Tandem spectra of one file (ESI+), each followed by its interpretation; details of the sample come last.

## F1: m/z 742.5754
LARGE (> 30 %):
184.0734 [C5H15NO4P+]
MEDIUM (5–30 %):
86.0965 [C5H12N+] 264.2681 [C18H34N+]
SMALL (≤ 5 %):
60.0812 67.0546 81.0700 95.0854 104.1068 121.0286 124.9998 126.0553 138.0551 144.0656 146.9821 185.0772 186.0755 204.0872 601.5228
C42H81NO7P+; most likely C42H80NO7P as [M+H]+. No structure assigned. Class: Glycerophospholipids. This scan alone may not settle the call. It comes off at 7.9 min.

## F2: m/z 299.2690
LARGE (> 30 %):
61.0401 256.2636 [C16H34NO+ (HNCO lost)]
MEDIUM (5–30 %):
57.0704 [C4H9+] 67.0548 [C5H7+] 69.0703 [C5H9+] 71.0858 [C5H11+] 81.0701 [C6H9+] 85.1013 [C6H13+] 95.0856 [C7H11+] 184.8892 257.2668 258.2777
SMALL (≤ 5 %):
133.0859 141.1279 145.9287 177.1619 289.0088 299.2675 [precursor]
C17H35N2O2+; most likely C17H34N2O2 as [M+H]+. No structure assigned. It comes off at 7.9 min.
Possible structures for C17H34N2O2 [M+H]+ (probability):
N-carbamoylhexadecanamide, CCCCCCCCCCCCCCCC(=O)NC(N)=O 0.27
not listed 0.73

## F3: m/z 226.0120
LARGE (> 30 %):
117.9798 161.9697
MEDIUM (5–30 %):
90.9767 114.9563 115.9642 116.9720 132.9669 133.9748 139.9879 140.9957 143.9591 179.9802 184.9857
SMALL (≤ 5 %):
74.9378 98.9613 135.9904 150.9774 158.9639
Likely inorganic or metal-containing ion. It comes off at 9.0 min.

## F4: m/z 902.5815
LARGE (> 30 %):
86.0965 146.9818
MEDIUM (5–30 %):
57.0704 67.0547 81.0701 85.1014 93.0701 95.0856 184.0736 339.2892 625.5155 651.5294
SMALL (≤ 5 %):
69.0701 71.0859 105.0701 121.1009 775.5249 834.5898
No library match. No confident formula. Fragments with one fitting formula: 95.0856 C7H11+, 93.0701 C7H9+, 86.0965 C5H12N+, 85.1014 C6H13+, 81.0701 C6H9+, 67.0547 C5H7+, 57.0704 C4H9+. It comes off at 8.2 min.

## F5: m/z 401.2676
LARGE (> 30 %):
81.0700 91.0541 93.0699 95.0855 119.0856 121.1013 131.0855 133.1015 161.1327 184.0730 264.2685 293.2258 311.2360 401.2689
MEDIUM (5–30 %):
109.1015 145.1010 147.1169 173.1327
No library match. No confident formula. Fragments with one fitting formula: 173.1327 C13H17+, 161.1327 C12H17+, 147.1169 C11H15+, 145.1010 C11H13+, 133.1015 C10H13+, 131.0855 C10H11+, 121.1013 C9H13+, 119.0856 C9H11+, 109.1015 C8H13+, 95.0855 C7H11+, 93.0699 C7H9+, 91.0541 C7H7+, 81.0700 C6H9+. Often a marker: 91.0541 (benzyl or tropylium); isomers are possible. It comes off at 8.0 min.

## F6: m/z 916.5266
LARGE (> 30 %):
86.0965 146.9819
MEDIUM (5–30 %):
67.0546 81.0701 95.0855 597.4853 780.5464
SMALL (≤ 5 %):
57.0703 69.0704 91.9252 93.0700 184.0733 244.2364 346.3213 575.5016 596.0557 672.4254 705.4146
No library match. No confident formula. Fragments with one fitting formula: 95.0855 C7H11+, 86.0965 C5H12N+, 81.0701 C6H9+, 67.0546 C5H7+. It comes off at 8.4 min.

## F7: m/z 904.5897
LARGE (> 30 %):
57.0703 [C4H9+] 67.0546 [C5H7+] 71.0857 [C5H11+] 81.0700 [C6H9+] 86.0965 95.0855 [C7H11+] 104.1070 146.9816 305.9797 341.3049 [C21H41O3+] 627.5341 [C41H71O4+]
MEDIUM (5–30 %):
79.0543 [C6H7+] 85.1013 [C6H13+] 91.0542 [C7H7+] 109.1011 [C8H13+] 119.0852 [C9H11+] 133.1012 [C10H13+] 184.0732 [C5H15NO4P+]
Tentative composition C47H87NO13P+. Another ion of the same compound would help confirm this. It comes off at 8.2 min.

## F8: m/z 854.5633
LARGE (> 30 %):
86.0965 [C5H12N+] 184.0733
MEDIUM (5–30 %):
124.9998 146.9818 [C2H5NaO4P+] 671.4974
SMALL (≤ 5 %):
60.0814 67.0547 69.0703 71.0733 81.0702 [C6H9+] 91.0542 93.0698 95.0857 104.1069 131.0854 135.1169 185.0767 576.5071
Tentative composition C48H82NNaO8P+. Another ion of the same compound would help confirm this. It comes off at 8.0 min.

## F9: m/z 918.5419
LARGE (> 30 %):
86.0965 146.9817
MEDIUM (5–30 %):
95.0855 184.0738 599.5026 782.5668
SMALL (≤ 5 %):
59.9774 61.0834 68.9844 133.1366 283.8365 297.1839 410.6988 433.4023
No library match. No confident formula. Fragments with one fitting formula: 95.0855 C7H11+, 86.0965 C5H12N+. It comes off at 7.8 min.

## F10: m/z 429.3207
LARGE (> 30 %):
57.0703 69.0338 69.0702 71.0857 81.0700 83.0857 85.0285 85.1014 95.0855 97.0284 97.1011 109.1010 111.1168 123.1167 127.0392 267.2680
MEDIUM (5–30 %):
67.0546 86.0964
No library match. No confident formula. Precursor loses C6H10O5 to 267.2680. Fragments with one fitting formula: 127.0392 C6H7O3+, 123.1167 C9H15+, 111.1168 C8H15+, 109.1010 C8H13+, 97.1011 C7H13+, 97.0284 C5H5O2+, 95.0855 C7H11+, 86.0964 C5H12N+, 85.1014 C6H13+, 85.0285 C4H5O2+, 83.0857 C6H11+, 81.0700 C6H9+, 71.0857 C5H11+, 69.0702 C5H9+, 69.0338 C4H5O+, 67.0546 C5H7+, 57.0703 C4H9+. It comes off at 7.5 min.

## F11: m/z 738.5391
LARGE (> 30 %):
184.0733
MEDIUM (5–30 %):
57.0704 [C4H9+] 71.0859 [C5H11+] 86.0964 [C5H12N+] 124.9998 146.9818 [C2H5NaO4P+]
SMALL (≤ 5 %):
79.0544 81.0701 83.0854 85.1010 95.0854 126.0212 166.8625 185.0761 186.0787 313.2718 597.4904 679.4747
Tentative composition C40H78NNaO7P+. Class: Glycerophospholipids. It comes off at 8.2 min.

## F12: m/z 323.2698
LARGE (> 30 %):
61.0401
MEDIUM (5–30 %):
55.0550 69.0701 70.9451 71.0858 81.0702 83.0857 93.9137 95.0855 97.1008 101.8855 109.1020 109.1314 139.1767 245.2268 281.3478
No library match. Candidate ion formulas, none certain: C19H35N2O2+ (60% of fragment height). Fragments with one fitting formula: 97.1008 C7H13+, 95.0855 C7H11+, 83.0857 C6H11+, 81.0702 C6H9+, 71.0858 C5H11+, 69.0701 C5H9+. It comes off at 7.6 min.

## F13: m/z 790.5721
LARGE (> 30 %):
184.0733
MEDIUM (5–30 %):
57.0703 [C4H9+] 71.0858 [C5H11+] 85.1012 [C6H13+] 86.0965 [C5H12N+] 124.9997 146.9817 [C2H5NaO4P+] 185.0768 186.0777
SMALL (≤ 5 %):
57.0340 60.0812 71.0732 87.0998 104.1071 607.5077 731.4988 [C41H73NaO7P+ (C3H9N lost)] 732.5032 790.5716 [precursor]
Tentative composition C44H82NNaO7P+. Class: Glycerophospholipids. It comes off at 8.3 min.

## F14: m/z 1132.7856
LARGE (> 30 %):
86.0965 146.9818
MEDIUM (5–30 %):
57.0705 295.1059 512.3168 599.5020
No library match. No confident formula. Fragments with one fitting formula: 86.0965 C5H12N+, 57.0705 C4H9+. Often a marker: 86.0965 (leucine or isoleucine immonium); isomers are possible. It comes off at 7.8 min.

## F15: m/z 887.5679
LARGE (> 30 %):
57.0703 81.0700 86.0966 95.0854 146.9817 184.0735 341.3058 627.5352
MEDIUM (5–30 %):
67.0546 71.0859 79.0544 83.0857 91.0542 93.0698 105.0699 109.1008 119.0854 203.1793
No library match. No confident formula. Fragments with one fitting formula: 119.0854 C9H11+, 109.1008 C8H13+, 105.0699 C8H9+, 95.0854 C7H11+, 93.0698 C7H9+, 91.0542 C7H7+, 86.0966 C5H12N+, 83.0857 C6H11+, 81.0700 C6H9+, 79.0544 C6H7+, 71.0859 C5H11+, 67.0546 C5H7+, 57.0703 C4H9+. Often a marker: 91.0542 (benzyl or tropylium); isomers are possible. It comes off at 8.4 min.

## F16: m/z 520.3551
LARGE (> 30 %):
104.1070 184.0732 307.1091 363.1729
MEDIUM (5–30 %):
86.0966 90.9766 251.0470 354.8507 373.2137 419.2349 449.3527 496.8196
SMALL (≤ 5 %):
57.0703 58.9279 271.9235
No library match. Candidate ion formulas, none certain: C30H51NO4P+ (75% of fragment height). Fragments with one fitting formula: 104.1070 C5H14NO+, 86.0966 C5H12N+. Often a marker: 104.1070 (choline); isomers are possible. It comes off at 7.7 min.

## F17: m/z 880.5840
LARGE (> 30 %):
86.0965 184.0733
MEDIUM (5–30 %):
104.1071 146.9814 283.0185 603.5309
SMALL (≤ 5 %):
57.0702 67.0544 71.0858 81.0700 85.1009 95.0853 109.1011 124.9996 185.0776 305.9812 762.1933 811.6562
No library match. No confident formula. Fragments with one fitting formula: 104.1071 C5H14NO+, 86.0965 C5H12N+. It comes off at 8.0 min.

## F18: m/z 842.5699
LARGE (> 30 %):
86.0965 [C5H12N+] 146.9819 [C2H5NaO4P+] 184.0734
MEDIUM (5–30 %):
57.0703 [C4H9+] 71.0857 [C5H11+] 81.0699 [C6H9+] 85.1011 [C6H13+] 659.4998
SMALL (≤ 5 %):
69.0702 [C5H9+] 71.0732 79.0542 87.0997 91.0539 93.0696 95.0852 [C7H11+] 105.0700 109.1014 185.0761
C47H82NNaO8P+; most likely C47H82NO8P as [M+Na]+. No structure assigned. Class: Glycerophospholipids. It comes off at 8.2 min.

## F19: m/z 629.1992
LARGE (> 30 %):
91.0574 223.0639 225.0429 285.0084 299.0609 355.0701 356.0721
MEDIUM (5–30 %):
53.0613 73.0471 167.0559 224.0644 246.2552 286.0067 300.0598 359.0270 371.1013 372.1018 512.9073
Likely siloxane background ion. It comes off at 8.9 min.

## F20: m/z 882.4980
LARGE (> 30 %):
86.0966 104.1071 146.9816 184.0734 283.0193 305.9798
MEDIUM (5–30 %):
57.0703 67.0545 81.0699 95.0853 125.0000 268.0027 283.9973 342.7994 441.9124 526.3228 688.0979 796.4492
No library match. No confident formula. Fragments with one fitting formula: 104.1071 C5H14NO+, 95.0853 C7H11+, 86.0966 C5H12N+, 81.0699 C6H9+, 67.0545 C5H7+, 57.0703 C4H9+. Often a marker: 104.1071 (choline); isomers are possible. It comes off at 7.9 min.

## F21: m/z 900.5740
LARGE (> 30 %):
86.0965 [C5H12N+] 146.9819 [C2H5NaO4P+] 184.0734
MEDIUM (5–30 %):
57.0703 [C4H9+] 67.0548 [C5H7+] 81.0703 [C6H9+] 95.0860 [C7H11+] 623.5003 649.5211 [C43H69O4+] 706.8018
SMALL (≤ 5 %):
71.0862 [C5H11+] 118.8431 118.9273 534.2865
Tentative composition C49H84NNaO10P+. Another ion of the same compound would help confirm this. It comes off at 7.6 min.

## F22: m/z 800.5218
LARGE (> 30 %):
184.0734
MEDIUM (5–30 %):
86.0964 [C5H12N+] 124.9997 146.9818 [C2H5NaO4P+] 185.0764
SMALL (≤ 5 %):
57.0704 60.0811 71.0729 71.0857 81.0701 104.1072 137.9806 158.0176 162.9557 467.3606 611.0834 617.4525
Tentative composition C44H76NNaO8P+. Class: Glycerophospholipids. It comes off at 7.5 min.

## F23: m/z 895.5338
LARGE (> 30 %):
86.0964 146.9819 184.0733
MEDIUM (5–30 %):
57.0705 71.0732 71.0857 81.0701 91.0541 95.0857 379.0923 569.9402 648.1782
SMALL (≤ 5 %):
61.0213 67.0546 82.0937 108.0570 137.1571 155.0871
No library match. No confident formula. Fragments with one fitting formula: 95.0857 C7H11+, 91.0541 C7H7+, 86.0964 C5H12N+, 81.0701 C6H9+, 71.0857 C5H11+, 57.0705 C4H9+. It comes off at 8.0 min.

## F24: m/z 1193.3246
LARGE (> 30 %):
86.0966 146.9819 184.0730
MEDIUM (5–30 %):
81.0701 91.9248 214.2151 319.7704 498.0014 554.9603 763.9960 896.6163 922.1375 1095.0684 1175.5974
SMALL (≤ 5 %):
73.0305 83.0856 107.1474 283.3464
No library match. No confident formula. Fragments with one fitting formula: 86.0966 C5H12N+, 81.0701 C6H9+. It comes off at 9.1 min.

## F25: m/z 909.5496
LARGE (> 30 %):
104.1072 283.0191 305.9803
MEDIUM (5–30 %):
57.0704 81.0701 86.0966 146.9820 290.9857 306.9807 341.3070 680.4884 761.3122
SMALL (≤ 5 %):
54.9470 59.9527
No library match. No confident formula. Fragments with one fitting formula: 104.1072 C5H14NO+, 86.0966 C5H12N+, 81.0701 C6H9+, 57.0704 C4H9+. Often a marker: 104.1072 (choline), 86.0966 (leucine or isoleucine immonium); isomers are possible. It comes off at 9.0 min.

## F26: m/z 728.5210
LARGE (> 30 %):
86.0965 [C5H12N+] 146.9817 [C2H5NaO4P+] 184.0735
MEDIUM (5–30 %):
57.0703 [C4H9+] 67.0546 [C5H7+] 71.0858 [C5H11+] 81.0700 [C6H9+] 83.0856 [C6H11+] 85.1013 [C6H13+] 95.0856 [C7H11+] 109.1010 [C8H13+] 337.2733 [C21H37O3+] 523.4721 545.4536 [C33H62NaO4+ (C5H14NO4P lost)] 669.4470 [C35H67NaO8P+ (C3H9N lost)]
SMALL (≤ 5 %):
57.0340 69.0701 264.2688
Tentative composition C38H76NNaO8P+. It comes off at 8.3 min.
